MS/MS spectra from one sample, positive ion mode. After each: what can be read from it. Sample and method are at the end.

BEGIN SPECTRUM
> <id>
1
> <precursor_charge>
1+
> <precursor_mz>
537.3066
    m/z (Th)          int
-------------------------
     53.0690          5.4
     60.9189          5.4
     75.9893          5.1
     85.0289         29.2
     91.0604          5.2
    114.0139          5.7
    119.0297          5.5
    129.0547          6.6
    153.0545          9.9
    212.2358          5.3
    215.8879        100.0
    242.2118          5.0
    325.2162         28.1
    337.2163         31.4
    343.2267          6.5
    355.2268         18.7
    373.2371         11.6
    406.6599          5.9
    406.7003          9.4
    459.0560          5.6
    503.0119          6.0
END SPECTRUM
C29H45O9+; most likely C29H44O9 as [M+H]+. No structure assigned. Some main peaks are unassigned, so the spectrum may be mixed. Observed at 11.2 min.

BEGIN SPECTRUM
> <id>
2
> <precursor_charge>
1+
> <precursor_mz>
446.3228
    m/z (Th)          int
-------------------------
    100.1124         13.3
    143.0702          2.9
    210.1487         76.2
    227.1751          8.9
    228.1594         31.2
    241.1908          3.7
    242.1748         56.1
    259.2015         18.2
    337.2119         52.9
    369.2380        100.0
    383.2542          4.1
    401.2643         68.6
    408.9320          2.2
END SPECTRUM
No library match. Ranked ion formulas (unconfirmed): C22H44N3O6+, score 0.10. Mass differences fit C2H7N to 401.2643. Low-mass fragments fit 100.1124 C6H14N+. Observed at 11.2 min.

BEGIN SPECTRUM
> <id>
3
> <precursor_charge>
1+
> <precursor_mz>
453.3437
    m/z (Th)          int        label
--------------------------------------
    100.1125          2.5    C6H14N+
    209.1647          8.1 C12H21N2O+
    210.1487          6.1 C12H20NO2+
    217.7951          0.9
    217.8001          4.2
    226.1912          3.7 C12H24N3O+
    227.1754          1.2
    228.1593          1.1
    326.2802          2.6 C18H36N3O2+
    336.2278          6.1 C18H30N3O3+
    337.2117          0.9
    371.1674          1.6
    417.3218          1.4 C24H41N4O2+ loss of 2 H2O
    435.3326         34.1 C24H43N4O3+ loss of H2O
    453.3432        100.0 C24H45N4O4+ (precursor)
END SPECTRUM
Tentatively O=C1CCCCC(=O)NCCCCCCNC(=O)CCCCC(=O)NCCCCCCN1 or a related isomer (C24H44N4O4, [M+H]+). Class: Lactams. Observed at 11.3 min.
Structure candidates for C24H44N4O4 [M+H]+, most likely first: 0.49 O=C1CCCCC(=O)NCCCCCCNC(=O)CCCCC(=O)NCCCCCCN1; 0.08 O=C1CCCCCNC(=O)CCCCCNC(=O)CCCCCNC(=O)CCCCCN1; 0.43 something else

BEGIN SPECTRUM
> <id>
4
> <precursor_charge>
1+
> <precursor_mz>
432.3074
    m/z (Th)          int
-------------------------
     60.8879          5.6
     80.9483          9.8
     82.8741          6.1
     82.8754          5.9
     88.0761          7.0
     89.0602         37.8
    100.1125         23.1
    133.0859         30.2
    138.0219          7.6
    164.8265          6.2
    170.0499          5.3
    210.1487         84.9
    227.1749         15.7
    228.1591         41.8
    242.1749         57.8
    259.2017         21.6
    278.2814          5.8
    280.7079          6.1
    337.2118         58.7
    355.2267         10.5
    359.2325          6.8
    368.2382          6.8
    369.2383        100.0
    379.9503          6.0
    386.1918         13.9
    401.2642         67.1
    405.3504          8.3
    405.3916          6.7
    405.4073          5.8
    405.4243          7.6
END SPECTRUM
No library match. Ranked ion formulas (unconfirmed): C21H42N3O6+, score 0.31. Mass differences fit CH5N to 401.2642. Low-mass fragments fit 100.1125 C6H14N+, 89.0602 C4H9O2+, 88.0761 C4H10NO+. Possible markers: 89.0602 (polyethylene glycol unit). Observed at 11.3 min.

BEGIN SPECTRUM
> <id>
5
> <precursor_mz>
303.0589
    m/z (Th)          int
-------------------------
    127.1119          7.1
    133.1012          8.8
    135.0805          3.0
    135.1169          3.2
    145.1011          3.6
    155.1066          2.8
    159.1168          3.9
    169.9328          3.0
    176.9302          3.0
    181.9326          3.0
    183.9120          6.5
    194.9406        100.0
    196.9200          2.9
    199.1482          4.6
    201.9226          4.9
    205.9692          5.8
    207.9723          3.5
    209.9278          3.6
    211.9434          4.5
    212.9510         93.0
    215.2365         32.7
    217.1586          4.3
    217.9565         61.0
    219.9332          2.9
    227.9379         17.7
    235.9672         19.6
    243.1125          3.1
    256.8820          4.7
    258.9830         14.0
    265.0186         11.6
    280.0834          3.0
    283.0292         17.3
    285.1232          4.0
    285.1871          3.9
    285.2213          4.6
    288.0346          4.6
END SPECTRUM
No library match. No formula scored well. Observed at 11.3 min.

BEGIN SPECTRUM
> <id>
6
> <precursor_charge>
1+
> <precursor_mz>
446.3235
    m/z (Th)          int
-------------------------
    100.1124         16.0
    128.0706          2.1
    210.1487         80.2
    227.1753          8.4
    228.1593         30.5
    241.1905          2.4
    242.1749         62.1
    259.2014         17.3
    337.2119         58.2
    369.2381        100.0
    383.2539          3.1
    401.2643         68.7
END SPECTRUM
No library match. Ranked ion formulas (unconfirmed): C22H44N3O6+, score 0.11. Mass differences fit C2H7N to 401.2643. Low-mass fragments fit 100.1124 C6H14N+. Observed at 11.4 min.

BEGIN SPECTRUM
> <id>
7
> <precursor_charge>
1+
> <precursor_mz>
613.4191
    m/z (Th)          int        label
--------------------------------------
     70.0724          5.0
     70.0983          4.2
     80.9484         14.4
     97.1016          5.8     C7H13+
    100.1125          4.5    C6H14N+
    105.8947          4.6
    144.1399          4.3
    167.1697          4.6
    209.1646         12.3 C12H21N2O+
    210.1488        100.0 C12H20NO2+
    227.1754         13.0 C12H23N2O2+
    228.1593         31.9 C12H22NO3+
    242.1753         22.5 C13H24NO3+
    259.2013         14.6 C13H27N2O3+
    298.3188          4.1
    299.0742          4.1
    304.3768          5.6
    307.1121          4.6   C23H15O+
    308.1501          4.8 C16H22NO5+
    336.2280         15.3 C18H30N3O3+
    337.2119         51.0 C18H29N2O4+
    354.2385          8.4 C18H32N3O4+
    355.2223         22.7 C18H31N2O5+
    368.2542          5.9 C19H34N3O4+
    369.2384         25.4 C19H33N2O5+
    383.4485          5.8
    436.3166         13.1 C24H42N3O4+
    453.3422          8.0
    454.3271         10.7 C24H44N3O5+
    459.2024          4.5
    468.3427          9.5 C25H46N3O5+
    563.3803          8.4 C30H51N4O6+ loss of CH6O2
    581.3893          7.5 C30H53N4O7+ loss of CH4O
    595.4072         27.7 C31H55N4O7+ loss of H2O
    608.9612          4.2
    613.4169         32.3 C31H57N4O8+ (precursor)
END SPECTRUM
C31H57N4O8+; most likely C31H56N4O8 as [M+H]+. No structure assigned. Class: Fatty Acyls. Observed at 11.5 min.

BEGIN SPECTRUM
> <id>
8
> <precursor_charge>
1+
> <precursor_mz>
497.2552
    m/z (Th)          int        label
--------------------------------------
     63.9420          6.1
     64.0686          7.6
     78.9404          6.5
     83.0496         13.1     C5H7O+
    101.0601          9.0    C5H9O2+
    114.0834          6.9
    117.0702         12.4      C9H9+
    119.0858          8.1     C9H11+
    131.0855         10.6    C10H11+
    157.0495         14.0    C7H9O4+
    157.1010          7.4    C12H13+
    171.1164          8.6    C13H15+
    185.1321          8.6    C14H17+
    187.1116          6.1   C13H15O+
    194.2472          8.1
    210.1490         10.2
    223.1492          6.1    C17H19+
    234.1019          7.3
    263.1793          9.7    C20H23+
    277.1951         23.9    C21H25+
    285.8133          8.0
    287.1790         11.4    C22H23+
    289.1589          8.1   C21H21O+
    295.2044          7.9
    304.3773         12.1
    305.1898         50.5   C22H25O+
    323.2005        100.0  C22H27O2+
    333.1847         28.7  C23H25O2+
    341.2113         11.3  C22H29O3+
    351.1949         49.7  C23H27O3+
    369.2059         26.3  C23H29O4+
    382.3177          6.8
    412.7218          6.3
    461.2318          7.3 C29H33O5+ loss of 2 H2O
    479.2419         22.7 C29H35O6+ loss of H2O
    497.2534         66.9 C29H37O7+ (precursor)
END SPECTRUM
Tentative composition C29H37O7+. Class: Steroids and steroid derivatives. Observed at 11.5 min.
Structure candidates for C29H40O9 [M+H-2H2O]+, most likely first: 0.11 calactin, CC1CC(O)C2(O)OC3CC4(C=O)C(CCC5C4CCC4(C)C(C6=CC(=O)OC6)CCC54O)CC3OC2O1; 0.89 something else

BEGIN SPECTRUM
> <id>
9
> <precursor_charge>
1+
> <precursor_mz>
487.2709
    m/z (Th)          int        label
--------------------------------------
     93.0703          4.2      C7H9+
    101.0600         11.6    C5H9O2+
    125.0599          5.2    C7H9O2+
    129.0545          6.9    C6H9O3+
    131.0855          7.7    C10H11+
    145.1010         18.0    C11H13+
    147.0650          4.1   C6H11O4+
    147.1167          9.5    C11H15+
    153.0545         27.1    C8H9O3+
    155.0702         15.2   C8H11O3+
    169.1010          5.0    C13H13+
    171.1167          6.4    C13H15+
    173.1323          6.1    C13H17+
    175.1478          4.9    C13H19+
    185.1324         10.3    C14H17+
    187.1481         16.8    C14H19+
    210.1489          4.7
    217.1222          4.6  C14H17O2+
    229.1221          7.1  C15H17O2+
    263.1794          8.0    C20H23+
    277.1947         14.4    C21H25+
    281.1536          5.8  C19H21O2+
    295.2057          8.5   C21H27O+
    305.1899         18.4   C22H25O+
    323.2004        100.0  C22H27O2+
    341.2108         61.0  C22H29O3+
    346.2003          6.6
    359.2216          5.1  C22H31O4+
    364.2115         43.7
    400.8017          4.7
    405.4194          5.7
    405.4345          4.8
    451.2476          6.6 C28H35O5+ loss of 2 H2O
    464.3338          7.4
    469.2581          7.6 C28H37O6+ loss of H2O
    487.2683         32.2 C28H39O7+ (precursor)
END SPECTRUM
Tentative composition C28H39O7+. Observed at 11.5 min.

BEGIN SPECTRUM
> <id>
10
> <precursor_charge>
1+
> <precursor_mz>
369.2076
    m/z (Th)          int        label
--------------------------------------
    100.1124          3.9
    125.0597          2.8
    128.0708          4.8
    145.1011          2.8
    147.1167          2.7
    153.0546          5.0    C8H9O3+
    161.1323          3.4
    182.1539          6.6
    187.1117          5.6   C13H15O+
    197.1325          2.6
    199.1118          2.7
    205.1222          2.7
    207.0649          3.4
    210.1488         99.6
    215.0782          4.3
    215.0850          6.1
    223.1482          3.5
    227.1753          5.4
    228.1593          9.9
    242.1750         17.2
    263.1797          3.5
    269.1534          8.5  C18H21O2+
    277.1950          4.9 C21H25+ loss of C2H4O4
    287.1790          3.9
    291.1740          3.9
    295.2056          6.3 C21H27O+ loss of C2H2O3
    305.1899         16.0 C22H25O+ loss of CH2O2 + H2O
    309.1847          4.6 C21H25O2+ loss of C2H4O2
    315.1745          3.6
    321.1847          2.6
    323.2004         44.3 C22H27O2+ loss of CH2O2
    333.1847         24.8 C23H25O2+ loss of 2 H2O
    337.2120         19.6
    341.2108          3.8
    351.1953         59.2 C23H27O3+ loss of H2O
    369.2059        100.0 C23H29O4+ (precursor)
END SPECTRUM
Tentative composition C23H29O4+. Observed at 11.5 min.

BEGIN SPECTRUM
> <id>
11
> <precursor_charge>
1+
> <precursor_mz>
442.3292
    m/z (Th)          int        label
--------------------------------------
     83.9324          7.4
     83.9660          7.5
    128.0709          6.9  C6H10NO2+
    151.0892          6.9
    170.1536         12.7  C10H20NO+
    198.1488        100.0 C11H20NO2+
    210.1487         69.2 C12H20NO2+
    215.7971         11.6
    215.8031         65.6
    215.8108         41.6
    215.8164         10.0
    217.8825         10.7
    217.8871         11.4
    217.8916         12.6
    217.8965         10.2
    217.9018          8.4
    228.1592         31.3 C12H22NO3+
    233.1544          6.4  C15H21O2+
    241.1542          6.8 C12H21N2O3+
    245.1857         23.4 C12H25N2O3+
    270.2062          8.8 C15H28NO3+
    274.8958          7.2
    274.9100          6.4
    274.9181          8.1
    275.0077          6.7
    297.2538         30.5 C17H33N2O2+
    311.0427          9.5
    335.0744          6.6
    336.2280          9.9
    337.2124         33.8
    345.0158          6.7
    355.2217         11.4 C18H31N2O5+ loss of C5H13N
    405.2213          8.3
    406.7741          7.1
    424.3164         39.7 C23H42N3O4+ loss of H2O
    442.3268         34.1 C23H44N3O5+ (precursor)
END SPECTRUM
C23H44N3O5+; most likely C23H43N3O5 as [M+H]+. No structure assigned. A better scan would help confirm this. Observed at 11.6 min.

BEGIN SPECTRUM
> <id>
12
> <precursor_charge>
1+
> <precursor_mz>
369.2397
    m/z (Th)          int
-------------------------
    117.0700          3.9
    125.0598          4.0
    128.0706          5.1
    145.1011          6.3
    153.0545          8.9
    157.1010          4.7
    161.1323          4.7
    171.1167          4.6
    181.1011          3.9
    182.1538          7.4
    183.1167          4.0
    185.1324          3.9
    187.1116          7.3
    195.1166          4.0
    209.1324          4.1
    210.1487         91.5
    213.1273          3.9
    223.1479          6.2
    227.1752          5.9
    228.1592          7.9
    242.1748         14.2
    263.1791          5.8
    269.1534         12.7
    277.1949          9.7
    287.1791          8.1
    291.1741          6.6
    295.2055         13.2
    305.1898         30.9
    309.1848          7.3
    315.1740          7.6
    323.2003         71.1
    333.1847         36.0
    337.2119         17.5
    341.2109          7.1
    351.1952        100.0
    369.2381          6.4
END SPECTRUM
Tentative composition C19H33N2O5+. A better scan would help confirm this. Observed at 11.6 min.

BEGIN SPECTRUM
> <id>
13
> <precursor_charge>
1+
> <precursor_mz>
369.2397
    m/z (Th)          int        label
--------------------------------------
    100.1124          4.5    C6H14N+
    128.0707          6.0  C6H10NO2+
    140.0705          3.3
    182.1539          7.6  C11H20NO+
    207.0651          4.0
    210.1487        100.0 C12H20NO2+
    215.2222         10.0
    215.2289          4.6
    227.1749          5.4 C12H23N2O2+
    228.1593         10.9 C12H22NO3+
    242.1749         17.2 C13H24NO3+
    269.1536          2.6
    295.2055          2.3
    305.1899          7.4
    323.2004         12.6
    333.1847          7.3
    337.2119         19.3 C18H29N2O4+ loss of CH4O
    337.2480          2.2
    351.1954         19.4
    351.2459          2.6
    369.2384          6.9 C19H33N2O5+ (precursor)
END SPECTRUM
Tentative composition C19H33N2O5+. A better scan would help confirm this. Observed at 11.7 min.

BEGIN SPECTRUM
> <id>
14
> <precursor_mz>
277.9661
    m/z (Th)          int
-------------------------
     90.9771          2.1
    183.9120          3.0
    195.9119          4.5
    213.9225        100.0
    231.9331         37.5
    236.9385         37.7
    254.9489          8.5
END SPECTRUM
Likely inorganic or metal-containing ion. Observed at 11.7 min.

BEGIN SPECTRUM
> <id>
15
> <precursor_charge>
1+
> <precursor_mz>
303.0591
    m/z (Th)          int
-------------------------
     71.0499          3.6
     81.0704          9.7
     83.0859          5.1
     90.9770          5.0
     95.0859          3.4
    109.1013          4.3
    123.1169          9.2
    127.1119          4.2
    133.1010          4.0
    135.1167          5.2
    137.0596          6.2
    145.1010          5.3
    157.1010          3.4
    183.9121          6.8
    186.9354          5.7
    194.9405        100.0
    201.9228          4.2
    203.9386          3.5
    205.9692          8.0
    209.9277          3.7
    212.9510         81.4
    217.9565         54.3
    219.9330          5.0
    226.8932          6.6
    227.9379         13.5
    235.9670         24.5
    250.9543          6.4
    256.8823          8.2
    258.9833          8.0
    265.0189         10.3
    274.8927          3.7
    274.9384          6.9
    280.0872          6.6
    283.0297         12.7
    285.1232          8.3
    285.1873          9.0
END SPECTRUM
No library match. No formula scored well. Low-mass fragments fit 83.0859 C6H11+, 81.0704 C6H9+. Observed at 11.8 min.

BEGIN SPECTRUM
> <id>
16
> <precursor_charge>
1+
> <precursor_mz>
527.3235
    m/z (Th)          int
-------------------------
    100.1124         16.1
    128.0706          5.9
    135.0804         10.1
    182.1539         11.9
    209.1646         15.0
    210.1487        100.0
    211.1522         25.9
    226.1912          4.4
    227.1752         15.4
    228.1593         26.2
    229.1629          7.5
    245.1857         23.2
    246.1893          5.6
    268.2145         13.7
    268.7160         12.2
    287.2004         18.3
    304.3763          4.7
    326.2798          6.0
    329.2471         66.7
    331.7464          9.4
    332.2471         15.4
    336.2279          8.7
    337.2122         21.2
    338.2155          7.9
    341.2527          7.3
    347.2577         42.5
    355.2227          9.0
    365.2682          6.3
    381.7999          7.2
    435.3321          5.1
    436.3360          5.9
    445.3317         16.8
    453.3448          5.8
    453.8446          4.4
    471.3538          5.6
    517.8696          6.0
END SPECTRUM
Tentative composition C28H47O9+. A better scan would help confirm this. Some main peaks are unassigned, so the spectrum may be mixed. Observed at 11.8 min.

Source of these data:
Organism or sample type: Euploea core
Acquired on: Q Exactive
Study design: Untargeted metabolomics of a gut segment (midgut, MG1) from the butterfly Euploea core.
Data set: Euploeacore ECMG1gutsegment untargeted mzxml
Accession: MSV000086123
